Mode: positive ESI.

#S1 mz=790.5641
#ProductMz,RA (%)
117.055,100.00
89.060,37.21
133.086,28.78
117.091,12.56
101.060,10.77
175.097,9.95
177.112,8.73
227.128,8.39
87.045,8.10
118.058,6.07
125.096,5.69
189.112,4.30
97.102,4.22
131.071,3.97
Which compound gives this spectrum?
Low-mass fragments fit 133.086 C6H13O3+, 125.096 C8H13O+, 117.091 C6H13O2+, 117.055 C5H9O3+, 101.060 C5H9O2+, 89.060 C4H9O2+, 87.045 C4H7O2+. Often a marker: 133.086 (polyethylene glycol unit), 89.060 (polyethylene glycol unit); isomers are possible. It comes off at 5.0 min.

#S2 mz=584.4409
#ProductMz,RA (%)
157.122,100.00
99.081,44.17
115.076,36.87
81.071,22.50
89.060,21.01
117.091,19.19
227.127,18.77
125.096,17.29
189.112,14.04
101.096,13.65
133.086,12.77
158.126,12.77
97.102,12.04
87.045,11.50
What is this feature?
Low-mass fragments fit 157.122 C9H17O2+, 133.086 C6H13O3+, 125.096 C8H13O+, 117.091 C6H13O2+, 115.076 C6H11O2+, 101.096 C6H13O+, 99.081 C6H11O+, 97.102 C7H13+, 89.060 C4H9O2+, 87.045 C4H7O2+, 81.071 C6H9+. Often a marker: 89.060 (polyethylene glycol unit); isomers are possible. It comes off at 5.1 min.

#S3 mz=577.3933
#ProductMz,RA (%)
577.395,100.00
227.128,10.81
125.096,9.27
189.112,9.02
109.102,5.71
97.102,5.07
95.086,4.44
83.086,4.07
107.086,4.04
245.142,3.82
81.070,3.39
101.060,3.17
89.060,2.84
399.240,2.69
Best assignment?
Low-mass fragments fit 125.096 C8H13O+, 109.102 C8H13+, 107.086 C8H11+, 101.060 C5H9O2+, 97.102 C7H13+, 95.086 C7H11+, 89.060 C4H9O2+, 83.086 C6H11+, 81.070 C6H9+. Often a marker: 89.060 (polyethylene glycol unit); isomers are possible. It comes off at 5.1 min.

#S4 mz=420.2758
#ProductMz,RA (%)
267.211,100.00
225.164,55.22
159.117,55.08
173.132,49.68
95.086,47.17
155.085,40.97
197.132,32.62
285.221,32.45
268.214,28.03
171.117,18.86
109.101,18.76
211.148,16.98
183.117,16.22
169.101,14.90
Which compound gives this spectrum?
Low-mass fragments fit 173.132 C13H17+, 171.117 C13H15+, 169.101 C13H13+, 159.117 C12H15+, 155.085 C12H11+, 109.101 C8H13+, 95.086 C7H11+. Tentative formulas, best first: C24H38NO5+ 0.23. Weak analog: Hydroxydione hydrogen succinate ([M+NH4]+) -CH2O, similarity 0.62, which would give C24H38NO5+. It comes off at 5.1 min.

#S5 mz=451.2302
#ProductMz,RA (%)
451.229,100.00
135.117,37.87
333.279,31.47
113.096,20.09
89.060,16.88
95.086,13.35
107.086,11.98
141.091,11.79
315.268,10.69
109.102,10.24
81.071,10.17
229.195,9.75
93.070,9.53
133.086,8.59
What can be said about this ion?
Low-mass fragments fit 141.091 C8H13O2+, 135.117 C10H15+, 133.086 C6H13O3+, 113.096 C7H13O+, 109.102 C8H13+, 107.086 C8H11+, 95.086 C7H11+, 93.070 C7H9+, 89.060 C4H9O2+, 81.071 C6H9+. Often a marker: 133.086 (polyethylene glycol unit), 89.060 (polyethylene glycol unit); isomers are possible. It comes off at 5.1 min.

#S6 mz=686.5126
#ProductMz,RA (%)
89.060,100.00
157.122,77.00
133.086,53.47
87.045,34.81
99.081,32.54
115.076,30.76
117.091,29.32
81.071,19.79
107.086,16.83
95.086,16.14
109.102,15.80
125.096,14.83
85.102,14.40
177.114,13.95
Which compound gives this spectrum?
Low-mass fragments fit 157.122 C9H17O2+, 133.086 C6H13O3+, 125.096 C8H13O+, 117.091 C6H13O2+, 115.076 C6H11O2+, 109.102 C8H13+, 107.086 C8H11+, 99.081 C6H11O+, 95.086 C7H11+, 89.060 C4H9O2+, 87.045 C4H7O2+, 85.102 C6H13+, 81.071 C6H9+. Often a marker: 133.086 (polyethylene glycol unit), 89.060 (polyethylene glycol unit); isomers are possible. It comes off at 5.2 min.

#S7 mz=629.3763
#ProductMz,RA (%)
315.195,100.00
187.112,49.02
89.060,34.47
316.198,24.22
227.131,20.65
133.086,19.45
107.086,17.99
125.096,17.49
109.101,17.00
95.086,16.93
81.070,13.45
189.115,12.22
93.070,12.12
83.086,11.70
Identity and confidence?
Low-mass fragments fit 133.086 C6H13O3+, 125.096 C8H13O+, 109.101 C8H13+, 107.086 C8H11+, 95.086 C7H11+, 93.070 C7H9+, 89.060 C4H9O2+, 83.086 C6H11+, 81.070 C6H9+. Often a marker: 133.086 (polyethylene glycol unit), 89.060 (polyethylene glycol unit); isomers are possible. It comes off at 5.2 min.

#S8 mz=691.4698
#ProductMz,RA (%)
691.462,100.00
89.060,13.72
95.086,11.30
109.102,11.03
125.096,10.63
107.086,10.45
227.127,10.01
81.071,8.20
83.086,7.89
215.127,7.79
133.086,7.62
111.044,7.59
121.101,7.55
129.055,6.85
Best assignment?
Low-mass fragments fit 133.086 C6H13O3+, 129.055 C6H9O3+, 125.096 C8H13O+, 121.101 C9H13+, 111.044 C6H7O2+, 109.102 C8H13+, 107.086 C8H11+, 95.086 C7H11+, 89.060 C4H9O2+, 83.086 C6H11+, 81.071 C6H9+. Often a marker: 133.086 (polyethylene glycol unit), 89.060 (polyethylene glycol unit); isomers are possible. It comes off at 5.2 min.

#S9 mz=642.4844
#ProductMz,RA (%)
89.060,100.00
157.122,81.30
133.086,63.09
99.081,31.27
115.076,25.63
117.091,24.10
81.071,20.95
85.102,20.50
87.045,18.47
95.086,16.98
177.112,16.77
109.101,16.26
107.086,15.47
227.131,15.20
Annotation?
Low-mass fragments fit 157.122 C9H17O2+, 133.086 C6H13O3+, 117.091 C6H13O2+, 115.076 C6H11O2+, 109.101 C8H13+, 107.086 C8H11+, 99.081 C6H11O+, 95.086 C7H11+, 89.060 C4H9O2+, 87.045 C4H7O2+, 85.102 C6H13+, 81.071 C6H9+. Often a marker: 133.086 (polyethylene glycol unit), 89.060 (polyethylene glycol unit); isomers are possible. It comes off at 5.2 min.

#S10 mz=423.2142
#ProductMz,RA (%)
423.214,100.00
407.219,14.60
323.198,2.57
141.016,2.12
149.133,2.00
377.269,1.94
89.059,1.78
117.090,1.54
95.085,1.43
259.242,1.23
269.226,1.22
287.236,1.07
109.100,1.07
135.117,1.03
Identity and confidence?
C24H32NaO5+; most likely C24H32O5 as [M+Na]+. No structure assigned. It comes off at 5.2 min.

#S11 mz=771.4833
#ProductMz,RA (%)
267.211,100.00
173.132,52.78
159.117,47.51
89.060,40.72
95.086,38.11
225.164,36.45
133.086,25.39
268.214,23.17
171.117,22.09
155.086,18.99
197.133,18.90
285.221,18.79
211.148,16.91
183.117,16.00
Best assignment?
Low-mass fragments fit 173.132 C13H17+, 171.117 C13H15+, 159.117 C12H15+, 155.086 C12H11+, 133.086 C6H13O3+, 95.086 C7H11+, 89.060 C4H9O2+. Often a marker: 133.086 (polyethylene glycol unit), 89.060 (polyethylene glycol unit); isomers are possible. It comes off at 5.2 min.

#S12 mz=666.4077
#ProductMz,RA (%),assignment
89.060,100.00,C4H9O2+
133.086,60.89,C6H13O3+
569.426,22.56,C29H61O10+ loss of H3NO3S
177.112,21.37,C8H17O4+
586.452,19.04,
85.102,17.11,C6H13+
184.073,13.84,C9H12O4+•
87.045,11.05,C4H7O2+
117.091,10.81,C6H13O2+
95.086,8.35,C7H11+
107.086,7.65,C8H11+
223.132,7.64,C13H19O3+
587.459,7.64,
570.429,7.63,
What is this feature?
C29H64NO13S+; most likely C29H60O13S as [M+NH4]+. No structure assigned. (p = 0.77). It comes off at 5.3 min.
Candidates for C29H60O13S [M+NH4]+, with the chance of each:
- CCCCCCCCCCCOCCOCCOCCOCCOCCOCCOCCOCCOCCOS(=O)(=O)O (in silico) (15%)
- not listed (85%)

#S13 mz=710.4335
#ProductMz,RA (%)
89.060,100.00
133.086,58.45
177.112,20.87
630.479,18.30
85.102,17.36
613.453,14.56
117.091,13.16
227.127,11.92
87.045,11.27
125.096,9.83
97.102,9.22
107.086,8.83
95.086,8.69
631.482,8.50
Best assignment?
Mass differences fit SO3 to 630.479. Low-mass fragments fit 133.086 C6H13O3+, 125.096 C8H13O+, 117.091 C6H13O2+, 107.086 C8H11+, 97.102 C7H13+, 95.086 C7H11+, 89.060 C4H9O2+, 87.045 C4H7O2+, 85.102 C6H13+. Often a marker: 133.086 (polyethylene glycol unit), 89.060 (polyethylene glycol unit); isomers are possible. It comes off at 5.3 min.

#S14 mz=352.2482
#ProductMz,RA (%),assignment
301.216,100.00,
89.059,36.23,
302.219,28.88,
109.102,28.42,C8H13+
200.128,26.93,C10H18NO3+
312.253,26.54,
95.085,26.10,C7H11+
182.118,24.46,C10H16NO2+
183.138,23.54,C11H19O2+
123.117,22.61,C9H15+
195.123,19.07,
81.069,18.46,C6H9+
121.101,16.36,C9H13+
272.213,15.69,C19H28O+•
Best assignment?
Ion formula probably C20H34NO4+. (p = 0.78). It comes off at 5.3 min.

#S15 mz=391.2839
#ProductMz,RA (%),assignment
149.023,100.00,C8H5O3+
109.101,32.91,C8H13+
95.086,17.70,C7H11+
121.101,13.90,C9H13+
81.070,10.24,C6H9+
150.027,9.37,
167.034,9.00,C8H7O4+
107.086,8.22,C8H11+
135.117,7.89,C10H15+
93.070,6.75,C7H9+
163.148,6.38,C12H19+
149.132,6.04,C11H17+
163.112,5.34,C11H15O+
177.164,5.31,C13H21+
Best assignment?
C24H39O4+; most likely C24H38O4 as [M+H]+. No structure assigned. (p = 0.84). It comes off at 5.3 min.

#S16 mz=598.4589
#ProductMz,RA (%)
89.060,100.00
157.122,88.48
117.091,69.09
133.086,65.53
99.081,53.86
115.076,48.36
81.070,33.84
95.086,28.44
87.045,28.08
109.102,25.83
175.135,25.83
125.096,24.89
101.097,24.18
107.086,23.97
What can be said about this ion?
Low-mass fragments fit 157.122 C9H17O2+, 133.086 C6H13O3+, 125.096 C8H13O+, 117.091 C6H13O2+, 115.076 C6H11O2+, 109.102 C8H13+, 107.086 C8H11+, 101.097 C6H13O+, 99.081 C6H11O+, 95.086 C7H11+, 89.060 C4H9O2+, 87.045 C4H7O2+, 81.070 C6H9+. Often a marker: 133.086 (polyethylene glycol unit), 89.060 (polyethylene glycol unit); isomers are possible. It comes off at 5.3 min.

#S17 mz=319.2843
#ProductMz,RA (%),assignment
89.060,100.00,
151.097,31.35,C6H15O4+
133.086,20.15,
85.102,17.16,C6H13+
273.221,9.47,
109.102,6.11,C8H13+
107.071,5.88,C4H11O3+
301.216,5.37,
90.064,5.35,
255.210,5.22,
95.086,4.40,C7H11+
123.117,3.88,
81.071,3.85,
147.117,3.85,
Identity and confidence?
Likely Triethylene Glycol Monododecyl Ether, CCCCCCCCCCCCOCCOCCOCCO or a close isomer (C18H38O4, [M+H]+). (p = 0.77). It comes off at 5.4 min.
Candidates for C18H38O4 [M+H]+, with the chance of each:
- Triethylene Glycol Monododecyl Ether, CCCCCCCCCCCCOCCOCCOCCO (77%)
- not listed (23%)

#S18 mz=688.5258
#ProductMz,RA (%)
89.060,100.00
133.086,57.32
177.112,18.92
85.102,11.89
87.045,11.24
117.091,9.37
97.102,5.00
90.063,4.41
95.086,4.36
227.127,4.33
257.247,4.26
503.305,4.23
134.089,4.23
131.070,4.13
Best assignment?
Low-mass fragments fit 133.086 C6H13O3+, 117.091 C6H13O2+, 89.060 C4H9O2+, 87.045 C4H7O2+, 85.102 C6H13+. Often a marker: 133.086 (polyethylene glycol unit), 89.060 (polyethylene glycol unit); isomers are possible. It comes off at 5.5 min.

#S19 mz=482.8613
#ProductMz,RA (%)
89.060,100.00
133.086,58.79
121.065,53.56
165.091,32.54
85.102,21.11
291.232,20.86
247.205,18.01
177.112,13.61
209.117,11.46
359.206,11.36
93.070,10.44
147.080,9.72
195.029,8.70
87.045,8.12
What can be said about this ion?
Low-mass fragments fit 133.086 C6H13O3+, 121.065 C8H9O+, 93.070 C7H9+, 89.060 C4H9O2+, 87.045 C4H7O2+, 85.102 C6H13+. Often a marker: 133.086 (polyethylene glycol unit), 89.060 (polyethylene glycol unit); isomers are possible. It comes off at 5.5 min.

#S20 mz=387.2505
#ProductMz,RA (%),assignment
173.133,100.00,C13H17+
269.226,40.55,C20H29+
159.117,29.22,C12H15+
131.086,22.20,C10H11+
123.117,18.70,C9H15+
174.136,16.38,
187.148,12.16,C14H19+
199.148,11.68,C15H19+
109.102,11.36,C8H13+
185.132,11.26,C14H17+
133.101,10.82,C10H13+
270.229,10.32,
213.164,9.53,C16H21+
117.070,8.69,C9H9+
Annotation?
Ion formula probably C24H35O4+. (p = 0.79). It comes off at 5.5 min.

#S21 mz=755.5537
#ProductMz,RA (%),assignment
157.122,100.00,C9H17O2+
115.076,41.75,C6H11O2+
99.081,41.48,C6H11O+
117.091,21.15,C6H13O2+
81.071,16.04,C6H9+
101.097,11.79,C6H13O+
158.126,10.17,
97.065,8.84,C6H9O+
175.133,7.30,C9H19O3+
215.164,6.46,C12H23O3+
87.045,4.32,C4H7O2+
447.347,4.25,
95.086,3.69,
89.060,2.92,
Which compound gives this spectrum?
Ion formula probably C39H79O13+. (p = 0.58). It comes off at 5.5 min.
Candidates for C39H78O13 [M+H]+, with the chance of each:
- C=CCOCC(C)OCC(C)OCC(C)OCC(C)OCC(C)OCC(C)OCC(C)OCC(C)OCC(C)OCC(C)OCC(C)OCC(C)O (in silico) (12%)
- not listed (88%)

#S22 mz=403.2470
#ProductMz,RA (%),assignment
173.133,100.00,C13H17+
285.221,49.22,C20H29O+
147.080,47.34,C10H11O+
403.247,31.54,C24H35O5+ precursor
269.226,29.79,C20H29+
189.128,29.52,C13H17O+
123.117,28.81,C9H15+
175.112,26.73,C12H15O+
287.236,22.47,C20H31O+
159.117,18.77,C12H15+
149.096,17.83,C10H13O+
161.132,16.05,C12H17+
147.117,15.66,C11H15+
109.101,15.52,C8H13+
Best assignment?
Tentatively Gamabufotalin, CC12CCC(O)CC1CCC1C2C(O)CC2(C)C(c3ccc(=O)oc3)CCC12O (C24H34O5, [M+H]+). (p = 0.58). It comes off at 5.6 min.
Candidates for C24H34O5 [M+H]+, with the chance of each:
- Gamabufotalin, CC12CCC(O)CC1CCC1C2C(O)CC2(C)C(c3ccc(=O)oc3)CCC12O (58%)
- Boletinin G, CC(C=O)=CCCC(C)=CCCC(C)=CCCC(C)=CCOC(=O)C=CC(=O)O (3%)
- not listed (39%)

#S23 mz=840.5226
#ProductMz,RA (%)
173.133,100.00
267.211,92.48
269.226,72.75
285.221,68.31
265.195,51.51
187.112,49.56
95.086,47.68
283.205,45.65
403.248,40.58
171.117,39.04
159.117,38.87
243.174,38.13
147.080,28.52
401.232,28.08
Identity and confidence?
Low-mass fragments fit 173.133 C13H17+, 171.117 C13H15+, 159.117 C12H15+, 95.086 C7H11+. It comes off at 5.7 min.

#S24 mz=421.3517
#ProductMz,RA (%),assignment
89.060,100.00,
133.086,51.56,
171.138,26.44,C10H19O2+
287.237,25.63,
180.990,25.34,
85.102,18.01,C6H13+
95.086,17.52,C7H11+
109.102,17.08,C8H13+
239.149,14.90,C10H23O6+
269.226,14.07,
81.070,12.79,C6H9+
195.123,12.78,C8H19O5+
107.086,11.50,C8H11+
123.117,11.47,C9H15+
Which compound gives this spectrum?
C23H49O6+; most likely C23H48O6 as [M+H]+. No structure assigned. A better scan would help confirm this. (p = 0.90). It comes off at 5.7 min.
Candidates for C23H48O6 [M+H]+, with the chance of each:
- 2-[2-[2-[2-(2-tridecoxyethoxy)ethoxy]ethoxy]ethoxy]ethanol, CCCCCCCCCCCCCOCCOCCOCCOCCOCCO (28%)
- not listed (72%)

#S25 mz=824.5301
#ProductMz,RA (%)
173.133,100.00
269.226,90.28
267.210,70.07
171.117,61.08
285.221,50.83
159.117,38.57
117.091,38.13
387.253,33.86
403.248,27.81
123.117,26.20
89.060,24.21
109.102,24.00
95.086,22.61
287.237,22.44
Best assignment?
Low-mass fragments fit 173.133 C13H17+, 171.117 C13H15+, 159.117 C12H15+, 123.117 C9H15+, 117.091 C6H13O2+, 109.102 C8H13+, 95.086 C7H11+, 89.060 C4H9O2+. Often a marker: 89.060 (polyethylene glycol unit); isomers are possible. It comes off at 5.8 min.

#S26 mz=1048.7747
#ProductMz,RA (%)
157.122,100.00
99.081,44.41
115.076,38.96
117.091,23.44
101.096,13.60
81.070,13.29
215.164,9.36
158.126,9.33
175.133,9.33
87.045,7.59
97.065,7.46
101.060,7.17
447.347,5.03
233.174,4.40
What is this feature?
Low-mass fragments fit 157.122 C9H17O2+, 117.091 C6H13O2+, 115.076 C6H11O2+, 101.096 C6H13O+, 101.060 C5H9O2+, 99.081 C6H11O+, 97.065 C6H9O+, 87.045 C4H7O2+, 81.070 C6H9+. It comes off at 5.8 min.

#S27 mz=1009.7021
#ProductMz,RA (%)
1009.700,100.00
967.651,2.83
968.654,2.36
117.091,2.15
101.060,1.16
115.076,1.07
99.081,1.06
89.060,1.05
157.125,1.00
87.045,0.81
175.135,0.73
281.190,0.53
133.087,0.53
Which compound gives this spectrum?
Low-mass fragments fit 117.091 C6H13O2+, 115.076 C6H11O2+, 101.060 C5H9O2+, 99.081 C6H11O+, 89.060 C4H9O2+. Often a marker: 89.060 (polyethylene glycol unit); isomers are possible. It comes off at 5.9 min.

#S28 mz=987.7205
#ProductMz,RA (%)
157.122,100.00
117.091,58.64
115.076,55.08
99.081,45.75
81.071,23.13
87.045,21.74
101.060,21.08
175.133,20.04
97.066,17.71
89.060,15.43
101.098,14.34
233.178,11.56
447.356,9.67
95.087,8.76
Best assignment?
Low-mass fragments fit 157.122 C9H17O2+, 117.091 C6H13O2+, 115.076 C6H11O2+, 101.060 C5H9O2+, 99.081 C6H11O+, 89.060 C4H9O2+, 87.045 C4H7O2+, 81.071 C6H9+. Often a marker: 89.060 (polyethylene glycol unit); isomers are possible. It comes off at 5.9 min.

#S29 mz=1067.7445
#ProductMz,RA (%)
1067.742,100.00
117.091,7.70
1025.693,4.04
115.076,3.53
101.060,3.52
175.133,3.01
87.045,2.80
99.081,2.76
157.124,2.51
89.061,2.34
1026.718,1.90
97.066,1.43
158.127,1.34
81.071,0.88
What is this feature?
Ion formula probably C52H108NO20+. What was isolated is the M+1 isotope of that ion. (p = 0.62). It comes off at 5.9 min.

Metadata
Source given for the study: environmental samples
Instrument: Q Exactive
Study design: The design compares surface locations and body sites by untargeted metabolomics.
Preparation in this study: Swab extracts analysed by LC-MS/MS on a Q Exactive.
Material: car surface swab
Area: Driver
Project: MS Human habitat Group 3
